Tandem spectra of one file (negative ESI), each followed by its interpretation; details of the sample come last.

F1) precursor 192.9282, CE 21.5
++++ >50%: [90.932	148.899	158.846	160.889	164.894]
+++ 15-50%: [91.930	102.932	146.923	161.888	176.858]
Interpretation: Reads as inorganic or metal-containing ion. Estimated probability 0.80. The spectrum may be mixed. RT = 1796 s

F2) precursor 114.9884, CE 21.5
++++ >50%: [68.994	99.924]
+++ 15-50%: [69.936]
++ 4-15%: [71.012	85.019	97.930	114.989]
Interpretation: Reads as inorganic or metal-containing ion. Estimated probability 0.80. The spectrum may be mixed. RT = 1796 s

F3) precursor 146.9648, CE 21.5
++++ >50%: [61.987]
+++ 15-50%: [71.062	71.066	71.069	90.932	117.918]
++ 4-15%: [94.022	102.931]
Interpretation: Reads as inorganic or metal-containing ion. This scan alone may not settle the call. Estimated probability 0.78. RT = 1797 s

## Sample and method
Source: Solanum lycopersicum
Acquired on: Thermo Q Exactive Plus Orbitrap
Preparation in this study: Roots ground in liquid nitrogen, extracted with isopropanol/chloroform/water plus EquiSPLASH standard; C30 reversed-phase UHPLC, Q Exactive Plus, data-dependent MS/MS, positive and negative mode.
Sample metadata: extract: isopropanol/chloroform/methanol lipid extraction; method: C30 reversed phase, negative mode; material: roots; strain: Moneymaker; treatment: control (no waterlogging)
Title: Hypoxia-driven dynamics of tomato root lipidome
